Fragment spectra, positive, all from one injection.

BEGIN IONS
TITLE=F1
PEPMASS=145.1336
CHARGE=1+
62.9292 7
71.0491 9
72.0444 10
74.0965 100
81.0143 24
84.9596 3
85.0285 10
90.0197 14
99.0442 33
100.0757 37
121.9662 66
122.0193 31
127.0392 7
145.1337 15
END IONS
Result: Ion C7H17N2O+, likely [M+H]+ of C7H16N2O; structure open. Much of the strong signal is not assigned to this ion. RT = 4.6 min

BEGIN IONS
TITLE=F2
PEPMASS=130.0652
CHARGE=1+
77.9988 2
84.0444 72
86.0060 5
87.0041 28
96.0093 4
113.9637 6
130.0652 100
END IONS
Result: The ion is C9H8N+. Possibly formed in the source. RT = 4.6 min

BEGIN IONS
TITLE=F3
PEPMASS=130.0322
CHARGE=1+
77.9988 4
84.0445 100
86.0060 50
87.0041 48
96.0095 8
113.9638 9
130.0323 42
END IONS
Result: Ion formula probably C5H8NOS+. Possibly formed in the source. (p = 0.66). RT = 4.7 min.
Peak formulas, by exact mass: 130.0323 C5H8NOS+ precursor | 86.0060 C3H4NS+ | 84.0445 C4H6NO+

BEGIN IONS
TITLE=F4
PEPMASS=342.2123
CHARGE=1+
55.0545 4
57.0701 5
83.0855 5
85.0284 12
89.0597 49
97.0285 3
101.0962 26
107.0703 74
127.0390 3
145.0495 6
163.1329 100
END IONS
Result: [M+NH4]+ of C14H28O8; probably CCCCOCCOCCOC1OC(CO)C(O)C(O)C1O or a near isomer. Likely class: Organooxygen compounds. (p = 0.74). RT = 4.7 min.
Peak formulas, by exact mass: 163.1329 C8H19O3+ | 145.0495 C6H9O4+ | 107.0703 C4H11O3+ | 101.0962 C6H13O+ | 89.0597 C4H9O2+ | 85.0284 C4H5O2+ | 83.0855 C6H11+ | 57.0701 C4H9+ | 55.0545 C4H7+
Candidates for C14H28O8 [M+NH4]+, with the chance of each: CCCCOCCOCCOC1OC(CO)C(O)C(O)C1O: 74% | something else: 26%

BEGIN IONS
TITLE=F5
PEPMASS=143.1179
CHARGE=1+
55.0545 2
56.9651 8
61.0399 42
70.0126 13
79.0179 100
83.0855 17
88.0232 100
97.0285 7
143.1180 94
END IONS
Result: The ion is C7H15N2O+. A better scan would help confirm this. Much of the strong signal is not assigned to this ion. RT = 4.7 min

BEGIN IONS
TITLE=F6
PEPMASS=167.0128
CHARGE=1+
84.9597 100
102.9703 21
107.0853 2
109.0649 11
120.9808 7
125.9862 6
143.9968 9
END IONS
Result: Likely inorganic or metal-containing ion. (p = 0.80). RT = 4.7 min

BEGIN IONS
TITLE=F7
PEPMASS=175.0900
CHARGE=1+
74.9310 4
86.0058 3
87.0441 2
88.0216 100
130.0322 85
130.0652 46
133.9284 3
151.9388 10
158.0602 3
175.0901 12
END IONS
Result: [M+H]+ of C7H14N2OS; best candidate, uncertain: N,N-dimethylmorpholine-4-carbothioamide, CN(C)C(=S)N1CCOCC1. (p = 0.56). RT = 4.7 min.
Peak formulas, by exact mass: 175.0901 C7H15N2OS+ precursor | 130.0322 C5H8NOS+ | 88.0216 C3H6NS+
Candidates for C7H14N2OS [M+H]+, with the chance of each: N,N-dimethylmorpholine-4-carbothioamide, CN(C)C(=S)N1CCOCC1: 56% | something else: 44%

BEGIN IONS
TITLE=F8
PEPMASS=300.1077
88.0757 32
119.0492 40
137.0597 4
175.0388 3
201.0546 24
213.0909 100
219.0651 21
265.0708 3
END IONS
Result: Ion formula probably C13H18NO7+. (p = 0.82). RT = 4.8 min.
Peak formulas, by exact mass: 219.0651 C12H11O4+ | 201.0546 C12H9O3+ | 137.0597 C8H9O2+ | 119.0492 C8H7O+

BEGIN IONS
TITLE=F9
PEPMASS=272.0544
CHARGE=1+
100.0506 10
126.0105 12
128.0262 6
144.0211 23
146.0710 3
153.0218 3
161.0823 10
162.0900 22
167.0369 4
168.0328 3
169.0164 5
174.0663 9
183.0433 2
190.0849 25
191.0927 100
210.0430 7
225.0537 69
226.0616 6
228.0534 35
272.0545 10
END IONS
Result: [M+H]+ of C9H10ClN5O3; a weak lead is O=[N+]([O-])N=C1NOCCN1Cc1ccc(Cl)nc1 or something close to it. (p = 0.51). RT = 4.8 min.
Peak formulas, by exact mass: 272.0545 C9H11ClN5O3+ precursor | 191.0927 C9H11N4O+ | 190.0849 C9H10N4O+• | 174.0663 C9H8N3O+ | 169.0164 C7H6ClN2O+ | 167.0369 C8H8ClN2+ | 162.0900 C8H10N4+• | 161.0823 C8H9N4+ | 144.0211 C6H7ClNO+ | 128.0262 C6H7ClN+ | 126.0105 C6H5ClN+ | 100.0506 C3H6N3O+
Candidates for C9H10ClN5O3 [M+H]+, with the chance of each: O=[N+]([O-])NC1=NCC(O)N1Cc1ccc(Cl)nc1: 25% | O=[N+]([O-])N=C1NCOCN1Cc1ccc(Cl)nc1: 8% | O=[N+]([O-])N=C1NCOC(Cc2ccc(Cl)nc2)N1: 6% | O=[N+]([O-])N=C1NOCCN1Cc1ccc(Cl)nc1: 4% | something else: 57%

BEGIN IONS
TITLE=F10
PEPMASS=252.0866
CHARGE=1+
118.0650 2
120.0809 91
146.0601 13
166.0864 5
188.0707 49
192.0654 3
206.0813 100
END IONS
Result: Likely n-carboxyacetyl-d-phenylalanine, O=C(O)CC(=O)NC(Cc1ccccc1)C(=O)O (C12H13NO5, [M+H]+). Likely class: Carboxylic acids and derivatives. (p = 0.75). RT = 4.9 min.
Peak formulas, by exact mass: 206.0813 C11H12NO3+ | 188.0707 C11H10NO2+ | 166.0864 C9H12NO2+ | 146.0601 C9H8NO+ | 120.0809 C8H10N+ phenylalanine immonium
Candidates for C12H13NO5 [M+H]+, with the chance of each: n-carboxyacetyl-d-phenylalanine, O=C(O)CC(=O)NC(Cc1ccccc1)C(=O)O: 75% | something else: 25%

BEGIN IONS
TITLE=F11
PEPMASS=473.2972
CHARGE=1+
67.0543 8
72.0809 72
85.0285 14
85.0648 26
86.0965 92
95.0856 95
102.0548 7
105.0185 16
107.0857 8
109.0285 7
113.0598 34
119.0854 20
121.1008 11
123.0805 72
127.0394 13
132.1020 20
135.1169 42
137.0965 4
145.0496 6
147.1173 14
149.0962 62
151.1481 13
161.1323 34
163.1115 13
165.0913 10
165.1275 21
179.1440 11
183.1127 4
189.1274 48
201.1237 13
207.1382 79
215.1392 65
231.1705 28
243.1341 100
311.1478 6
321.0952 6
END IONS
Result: Ion C22H41N4O7+, likely [M+H]+ of C22H40N4O7; structure open. A better scan would help confirm this. (p = 0.90). RT = 4.9 min.
Peak formulas, by exact mass: 243.1341 C11H19N2O4+ | 231.1705 C11H23N2O3+ | 215.1392 C10H19N2O3+ | 207.1382 C13H19O2+ | 201.1237 C9H17N2O3+ | 189.1274 C13H17O+ | 179.1440 C12H19O+ | 165.1275 C11H17O+ | 165.0913 C10H13O2+ | 163.1115 C11H15O+ | 161.1323 C12H17+ | 151.1481 C11H19+ | 149.0962 C10H13O+ | 147.1173 C11H15+ | 145.0496 C6H9O4+ | 135.1169 C10H15+ | 132.1020 C6H14NO2+ | 127.0394 C6H7O3+ | 123.0805 C8H11O+ | 121.1008 C9H13+ | 119.0854 C9H11+ | 113.0598 C6H9O2+ | 109.0285 C6H5O2+ | 107.0857 C8H11+ | 105.0185 C3H5O4+ | 102.0548 C4H8NO2+ | 95.0856 C7H11+ | 86.0965 C5H12N+ | 85.0648 C5H9O+ | 85.0285 C4H5O2+ | 72.0809 C4H10N+ | 67.0543 C5H7+

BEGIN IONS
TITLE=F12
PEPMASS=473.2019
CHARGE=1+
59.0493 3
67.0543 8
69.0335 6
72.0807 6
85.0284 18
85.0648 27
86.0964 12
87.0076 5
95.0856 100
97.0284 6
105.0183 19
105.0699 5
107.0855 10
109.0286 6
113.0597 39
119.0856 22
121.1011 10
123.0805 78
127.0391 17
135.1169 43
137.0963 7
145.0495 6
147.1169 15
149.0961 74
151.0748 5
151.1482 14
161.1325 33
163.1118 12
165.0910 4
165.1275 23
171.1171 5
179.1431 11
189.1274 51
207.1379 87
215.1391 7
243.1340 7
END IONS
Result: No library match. No formula scored well. Mass differences fit C12H20O10 to 149.0961. Fragments with one fitting formula: 165.1275 C11H17O+, 163.1118 C11H15O+, 161.1325 C12H17+, 151.1482 C11H19+, 149.0961 C10H13O+, 147.1169 C11H15+, 145.0495 C6H9O4+, 137.0963 C9H13O+, 135.1169 C10H15+, 127.0391 C6H7O3+, 123.0805 C8H11O+, 121.1011 C9H13+, 119.0856 C9H11+, 113.0597 C6H9O2+, 109.0286 C6H5O2+, 107.0855 C8H11+, 105.0183 C3H5O4+, 97.0284 C5H5O2+, 95.0856 C7H11+, 86.0964 C5H12N+, 85.0648 C5H9O+, 85.0284 C4H5O2+, 72.0807 C4H10N+, 69.0335 C4H5O+, 67.0543 C5H7+. RT = 4.9 min

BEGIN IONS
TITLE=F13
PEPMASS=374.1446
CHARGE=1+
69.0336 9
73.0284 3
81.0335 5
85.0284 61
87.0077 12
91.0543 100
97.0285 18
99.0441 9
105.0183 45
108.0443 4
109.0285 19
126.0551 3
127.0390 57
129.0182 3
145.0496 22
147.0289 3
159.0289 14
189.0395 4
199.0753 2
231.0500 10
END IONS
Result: [M+NH4]+ of C16H20O9; a weak lead is O=C(O)CC(=O)OCC1OC(OCc2ccccc2)C(O)C(O)C1O or something close to it. Likely class: Organooxygen compounds. (p = 0.56). RT = 4.9 min.
Peak formulas, by exact mass: 231.0500 C9H11O7+ | 189.0395 C7H9O6+ | 159.0289 C6H7O5+ | 145.0496 C6H9O4+ | 127.0390 C6H7O3+ | 109.0285 C6H5O2+ | 105.0183 C3H5O4+ | 99.0441 C5H7O2+ | 97.0285 C5H5O2+ | 91.0543 C7H7+ | 87.0077 C3H3O3+ | 85.0284 C4H5O2+ | 81.0335 C5H5O+ | 69.0336 C4H5O+
Candidates for C16H20O9 [M+NH4]+, with the chance of each: O=C(O)CC(=O)OCC1OC(OCc2ccccc2)C(O)C(O)C1O: 56% | something else: 44%

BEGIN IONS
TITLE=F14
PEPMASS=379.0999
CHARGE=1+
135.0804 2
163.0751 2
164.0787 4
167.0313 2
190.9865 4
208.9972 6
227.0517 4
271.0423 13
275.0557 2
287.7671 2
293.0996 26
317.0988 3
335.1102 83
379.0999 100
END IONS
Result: [M+Na]+ of C16H20O9; a weak lead is O=C(O)CC(=O)OCC1OC(OCc2ccccc2)C(O)C(O)C1O or something close to it. Likely class: Organooxygen compounds. (p = 0.52). RT = 4.9 min.
Peak formulas, by exact mass: 379.0999 C16H20NaO9+ precursor | 335.1102 C15H20NaO7+ | 293.0996 C13H18NaO6+ | 271.0423 C9H12NaO8+ | 227.0517 C8H12NaO6+
Candidates for C16H20O9 [M+Na]+, with the chance of each: O=C(O)CC(=O)OCC1OC(OCc2ccccc2)C(O)C(O)C1O: 52% | Cc1ccc(OC2OC(COC(=O)CC(=O)O)C(O)C(O)C2O)cc1 (in silico): 3% | something else: 45%

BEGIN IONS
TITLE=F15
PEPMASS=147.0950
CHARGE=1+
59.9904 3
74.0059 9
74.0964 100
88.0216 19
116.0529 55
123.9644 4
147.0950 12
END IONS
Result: Likely 1,1-diethyl-3-methylthiourea, CCN(CC)C(=S)NC (C6H14N2S, [M+H]+). Likely class: Thioureas. (p = 0.73). RT = 5.0 min.
Peak formulas, by exact mass: 147.0950 C6H15N2S+ precursor | 116.0529 C5H10NS+ | 88.0216 C3H6NS+ | 74.0964 C4H12N+ | 74.0059 C2H4NS+
Candidates for C6H14N2S [M+H]+, with the chance of each: 1,1-diethyl-3-methylthiourea, CCN(CC)C(=S)NC: 73% | something else: 27%

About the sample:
Organism or sample type: Arabidopsis thaliana
Acquired on: Q Exactive
Genotype: tt4-2 mutant expressing kava SPS2
Title: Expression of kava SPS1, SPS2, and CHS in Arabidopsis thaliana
